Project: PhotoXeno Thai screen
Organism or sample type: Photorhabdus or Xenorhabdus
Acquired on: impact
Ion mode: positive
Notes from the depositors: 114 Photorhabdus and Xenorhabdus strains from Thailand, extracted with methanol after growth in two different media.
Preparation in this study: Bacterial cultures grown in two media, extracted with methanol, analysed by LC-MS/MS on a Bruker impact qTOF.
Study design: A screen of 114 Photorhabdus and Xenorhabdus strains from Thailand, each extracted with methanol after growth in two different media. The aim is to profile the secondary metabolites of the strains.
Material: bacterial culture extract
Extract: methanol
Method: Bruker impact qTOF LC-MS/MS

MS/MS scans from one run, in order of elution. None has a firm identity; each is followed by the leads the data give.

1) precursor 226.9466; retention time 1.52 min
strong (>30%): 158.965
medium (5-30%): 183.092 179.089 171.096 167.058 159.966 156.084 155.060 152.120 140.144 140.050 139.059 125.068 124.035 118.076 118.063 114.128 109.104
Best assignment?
Unknown.

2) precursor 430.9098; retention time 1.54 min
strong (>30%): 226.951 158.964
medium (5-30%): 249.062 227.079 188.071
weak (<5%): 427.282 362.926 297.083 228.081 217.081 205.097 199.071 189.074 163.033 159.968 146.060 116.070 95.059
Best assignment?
Reads as salt cluster ion (C6O6F9Na4+). Estimated probability 0.89.

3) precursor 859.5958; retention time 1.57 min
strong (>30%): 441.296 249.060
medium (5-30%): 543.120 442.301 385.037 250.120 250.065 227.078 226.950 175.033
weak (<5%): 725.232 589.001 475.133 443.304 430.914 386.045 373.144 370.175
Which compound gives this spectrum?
Ion formula C52H84NaO8+; adduct and structure open. A better scan would help confirm this. Estimated probability 0.92.
Fragment ions: 249.060 C9H13O8+

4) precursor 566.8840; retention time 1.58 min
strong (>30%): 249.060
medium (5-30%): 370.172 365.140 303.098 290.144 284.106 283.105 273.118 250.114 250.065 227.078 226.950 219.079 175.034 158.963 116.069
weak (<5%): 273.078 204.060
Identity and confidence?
Reads as inorganic or metal-containing ion. A better scan would help confirm this. Estimated probability 0.64.

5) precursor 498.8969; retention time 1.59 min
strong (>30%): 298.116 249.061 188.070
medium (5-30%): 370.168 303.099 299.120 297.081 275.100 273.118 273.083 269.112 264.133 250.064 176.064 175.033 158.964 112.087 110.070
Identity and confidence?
Reads as inorganic or metal-containing ion. A better scan would help confirm this. Estimated probability 0.58.

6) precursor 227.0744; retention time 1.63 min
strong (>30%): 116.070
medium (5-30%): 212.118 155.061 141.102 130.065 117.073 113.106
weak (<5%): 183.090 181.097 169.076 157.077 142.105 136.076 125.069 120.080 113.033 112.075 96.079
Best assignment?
By mass alone: 116.070 C5H10NO2+.

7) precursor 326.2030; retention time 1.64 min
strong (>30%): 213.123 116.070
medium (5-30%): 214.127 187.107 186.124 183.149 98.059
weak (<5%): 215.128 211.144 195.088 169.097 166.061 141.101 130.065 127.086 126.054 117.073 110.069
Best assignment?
[M+H]+ of C16H27N3O4; a weak lead is Ile-Pro-Pro, CCC(C)C(N)C(=O)N1CCCC1C(=O)N1CCCC1C(=O)O or something close to it. Class: Polypeptides. Estimated probability 0.52.
Structure candidates for C16H27N3O4 [M+H]+, most likely first: Ile-Pro-Pro, CCC(C)C(N)C(=O)N1CCCC1C(=O)N1CCCC1C(=O)O 38%; Leu-Pro-Pro, CC(C)CC(N)C(=O)N1CCCC1C(=O)N1CCCC1C(=O)O 30%; other 32%
Fragment ions: 98.059 C5H8NO+; 116.070 C5H10NO2+; 126.054 C6H8NO2+; 141.101 C7H13N2O+; 183.149 C10H19N2O+; 186.124 C8H16N3O2+; 187.107 C8H15N2O3+; 213.123 C10H17N2O3+

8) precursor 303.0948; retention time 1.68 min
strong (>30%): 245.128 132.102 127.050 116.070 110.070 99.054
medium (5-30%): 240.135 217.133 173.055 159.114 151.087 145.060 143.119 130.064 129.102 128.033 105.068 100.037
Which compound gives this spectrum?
By mass alone: 143.119 C7H15N2O+, 116.070 C5H10NO2+.

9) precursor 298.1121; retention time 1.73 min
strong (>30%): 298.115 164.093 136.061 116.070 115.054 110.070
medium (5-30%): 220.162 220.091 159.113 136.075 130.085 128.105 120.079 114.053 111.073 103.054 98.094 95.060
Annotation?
Ion formula probably C11H16N5O5+. A better scan would help confirm this. Estimated probability 0.72.
Fragment ions: 95.060 C5H7N2+; 98.094 C6H12N+; 103.054 C8H7+; 110.070 C5H8N3+; 114.053 C5H8NO2+; 116.070 C5H10NO2+; 120.079 C8H10N+; 128.105 C7H14NO+; 130.085 C6H12NO2+; 136.061 C5H6N5+; 136.075 C8H10NO+; 220.091 C7H14N3O5+; 298.115 C11H16N5O5+ precursor

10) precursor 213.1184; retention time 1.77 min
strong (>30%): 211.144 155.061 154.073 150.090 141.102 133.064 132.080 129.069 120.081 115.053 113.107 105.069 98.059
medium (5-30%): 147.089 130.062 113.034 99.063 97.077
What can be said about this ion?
By mass alone: 113.107 C6H13N2+, 97.077 C5H9N2+.

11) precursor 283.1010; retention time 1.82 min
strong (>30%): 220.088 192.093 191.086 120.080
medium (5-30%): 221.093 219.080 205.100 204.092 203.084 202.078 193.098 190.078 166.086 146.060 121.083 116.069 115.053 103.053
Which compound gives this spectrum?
Ion formula probably C14H16N2NaO3+. This ion alone may not settle the call. Much of the strong signal is not assigned to this ion.

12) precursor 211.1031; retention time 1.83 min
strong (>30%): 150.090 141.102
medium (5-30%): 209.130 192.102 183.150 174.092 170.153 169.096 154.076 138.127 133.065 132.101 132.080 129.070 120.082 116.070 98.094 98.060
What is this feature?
By mass alone: 116.070 C5H10NO2+, 98.094 C6H12N+.

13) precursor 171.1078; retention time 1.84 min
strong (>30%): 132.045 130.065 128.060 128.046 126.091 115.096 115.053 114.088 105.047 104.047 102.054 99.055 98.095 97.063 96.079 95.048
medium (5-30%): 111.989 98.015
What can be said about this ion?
By mass alone: 98.095 C6H12N+.

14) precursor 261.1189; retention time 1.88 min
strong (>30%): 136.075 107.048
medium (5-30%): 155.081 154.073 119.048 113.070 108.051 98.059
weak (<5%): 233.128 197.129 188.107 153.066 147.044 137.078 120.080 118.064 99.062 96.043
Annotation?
[M+H]+ of C14H16N2O3; probably cyclo(tyrosyl-prolyl), O=C1NC(Cc2ccc(O)cc2)C(=O)N2CCCC12 or a near isomer. Estimated probability 0.87.
Structure candidates for C14H16N2O3 [M+H]+, most likely first: cyclo(tyrosyl-prolyl), O=C1NC(Cc2ccc(O)cc2)C(=O)N2CCCC12 87%; O=C1NC2CCCN(C2=O)C1Cc1ccc(O)cc1 4%; other 9%
Fragment ions: 96.043 C5H6NO+; 98.059 C5H8NO+; 107.048 C7H7O+; 113.070 C5H9N2O+; 119.048 C8H7O+; 136.075 C8H10NO+; 147.044 C9H7O2+; 155.081 C7H11N2O2+

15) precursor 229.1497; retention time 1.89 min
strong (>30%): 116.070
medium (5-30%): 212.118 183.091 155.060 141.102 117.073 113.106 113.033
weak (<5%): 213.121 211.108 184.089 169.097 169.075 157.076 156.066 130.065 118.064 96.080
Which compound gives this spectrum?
By mass alone: 113.106 C6H13N2+.

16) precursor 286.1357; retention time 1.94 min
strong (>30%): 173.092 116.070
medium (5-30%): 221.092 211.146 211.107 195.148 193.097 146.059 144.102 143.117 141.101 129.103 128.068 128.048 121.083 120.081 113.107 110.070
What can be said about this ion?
By mass alone: 121.083 C5H13O3+, 116.070 C5H10NO2+, 113.107 C6H13N2+.

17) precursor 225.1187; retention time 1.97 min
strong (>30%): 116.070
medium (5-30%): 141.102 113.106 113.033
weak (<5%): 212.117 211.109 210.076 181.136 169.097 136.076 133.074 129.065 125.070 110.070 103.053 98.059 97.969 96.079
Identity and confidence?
By mass alone: 116.070 C5H10NO2+, 113.106 C6H13N2+.

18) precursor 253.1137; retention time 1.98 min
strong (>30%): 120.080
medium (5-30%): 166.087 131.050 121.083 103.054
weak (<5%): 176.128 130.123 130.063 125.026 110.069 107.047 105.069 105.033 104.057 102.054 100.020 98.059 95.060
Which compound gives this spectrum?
[M+H]+ of C12H16N2O4; a weak lead is Ser-phe, NC(CO)C(=O)NC(Cc1ccccc1)C(=O)O or something close to it. Estimated probability 0.66.
Structure candidates for C12H16N2O4 [M+H]+, most likely first: Ser-phe, NC(CO)C(=O)NC(Cc1ccccc1)C(=O)O 66%; other 34%
Fragment ions: 102.054 C4H8NO2+; 103.054 C8H7+; 120.080 C8H10N+; 131.050 C9H7O+; 166.087 C9H12NO2+

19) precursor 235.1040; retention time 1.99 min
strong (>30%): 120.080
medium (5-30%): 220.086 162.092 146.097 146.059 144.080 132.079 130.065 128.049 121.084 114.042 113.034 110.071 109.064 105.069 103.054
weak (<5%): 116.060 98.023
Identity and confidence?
Likely formula C12H14N2O3 ([M+H]+, ion C12H15N2O3+). A better scan would help confirm this. Estimated probability 0.81.
Structure candidates for C12H14N2O3 [M+H]+, most likely first: CYCLO(-PHE-SER), O=C1NC(Cc2ccccc2)C(=O)NC1CO 35%; 6-benzyl-3-hydroxy-3-methylpiperazine-2,5-dione, CC1(O)NC(=O)C(Cc2ccccc2)NC1=O 5%; other 60%
Fragment ions: 98.023 C4H4NO2+; 103.054 C8H7+; 105.069 C8H9+; 109.064 C7H9O+; 113.034 C4H5N2O2+; 120.080 C8H10N+; 128.049 C9H6N+; 130.065 C9H8N+; 132.079 C9H10N+; 144.080 C10H10N+; 146.059 C9H8NO+; 146.097 C10H12N+; 162.092 C10H12NO+

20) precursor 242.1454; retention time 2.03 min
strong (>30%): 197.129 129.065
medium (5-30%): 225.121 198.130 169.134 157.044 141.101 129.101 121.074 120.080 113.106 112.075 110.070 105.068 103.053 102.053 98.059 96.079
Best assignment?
Ion formula probably C11H20N3O3+. A better scan would help confirm this. Estimated probability 0.58.
Fragment ions: 96.079 C6H10N+; 98.059 C5H8NO+; 102.053 C4H8NO2+; 103.053 C8H7+; 105.068 C8H9+; 110.070 C5H8N3+; 113.106 C6H13N2+; 120.080 C8H10N+; 121.074 C7H9N2+; 129.065 C5H9N2O2+; 141.101 C7H13N2O+; 169.134 C9H17N2O+; 197.129 C10H17N2O2+; 225.121 C11H17N2O3+

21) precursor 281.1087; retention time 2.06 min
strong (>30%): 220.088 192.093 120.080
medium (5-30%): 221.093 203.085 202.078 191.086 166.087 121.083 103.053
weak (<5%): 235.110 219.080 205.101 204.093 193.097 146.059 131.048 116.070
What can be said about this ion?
Likely formula C13H16N2O5 ([M+H]+, ion C13H17N2O5+). A better scan would help confirm this. Estimated probability 0.83.
Structure candidates for C13H16N2O5 [M+H]+, most likely first: beta-aspartyl-phenylalanine, NC(CC(=O)NC(Cc1ccccc1)C(=O)O)C(=O)O 43%; Asp-Phe, NC(CC(=O)O)C(=O)NC(Cc1ccccc1)C(=O)O 5%; other 52%
Fragment ions: 103.053 C8H7+; 116.070 C5H10NO2+; 120.080 C8H10N+; 166.087 C9H12NO2+

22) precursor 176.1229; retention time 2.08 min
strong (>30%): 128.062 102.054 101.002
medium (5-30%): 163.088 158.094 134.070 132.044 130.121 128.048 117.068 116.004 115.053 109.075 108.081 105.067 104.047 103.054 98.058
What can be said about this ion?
Unknown.

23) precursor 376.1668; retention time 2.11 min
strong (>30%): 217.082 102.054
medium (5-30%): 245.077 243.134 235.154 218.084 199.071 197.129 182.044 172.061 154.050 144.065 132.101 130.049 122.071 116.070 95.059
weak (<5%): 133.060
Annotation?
Likely formula C15H25N3O8 ([M+H]+, ion C15H26N3O8+). Class: Polypeptides. Estimated probability 0.97.
Structure candidates for C15H25N3O8 [M+H]+, most likely first: Asp-Glu-Ile, CCC(C)C(NC(=O)C(CCC(=O)O)NC(=O)C(N)CC(=O)O)C(=O)O 7%; Asp-Glu-Leu, CC(C)CC(NC(=O)C(CCC(=O)O)NC(=O)C(N)CC(=O)O)C(=O)O 6%; other 87%
Fragment ions: 95.059 C5H7N2+; 102.054 C4H8NO2+; 116.070 C5H10NO2+; 122.071 C6H8N3+; 130.049 C5H8NO3+; 132.101 C6H14NO2+; 133.060 C4H9N2O3+; 144.065 C6H10NO3+; 154.050 C7H8NO3+; 172.061 C7H10NO4+; 182.044 C8H8NO4+; 197.129 C10H17N2O2+; 199.071 C8H11N2O4+; 217.082 C8H13N2O5+; 235.154 C11H23O5+; 243.134 C11H19N2O4+

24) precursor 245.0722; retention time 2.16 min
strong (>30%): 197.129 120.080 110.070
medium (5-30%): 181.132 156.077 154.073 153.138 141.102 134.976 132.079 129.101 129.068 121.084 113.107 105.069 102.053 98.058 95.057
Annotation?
By mass alone: 113.107 C6H13N2+, 102.053 C4H8NO2+.

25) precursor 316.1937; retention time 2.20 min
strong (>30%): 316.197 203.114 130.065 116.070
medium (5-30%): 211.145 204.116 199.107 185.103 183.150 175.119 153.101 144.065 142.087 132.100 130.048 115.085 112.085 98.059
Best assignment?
Likely formula C13H25N5O4 ([M+H]+, ion C13H26N5O4+). Estimated probability 0.82.
Fragment ions: 98.059 C5H8NO+; 112.085 C5H10N3+; 115.085 C5H11N2O+; 116.070 C5H10NO2+; 130.048 C5H8NO3+; 130.065 C9H8N+; 132.100 C6H14NO2+; 142.087 C7H12NO2+; 144.065 C6H10NO3+; 153.101 C8H13N2O+; 175.119 C6H15N4O2+; 183.150 C10H19N2O+; 185.103 C7H13N4O2+; 199.107 C9H15N2O3+; 211.145 C11H19N2O2+; 316.197 C13H26N5O4+ precursor
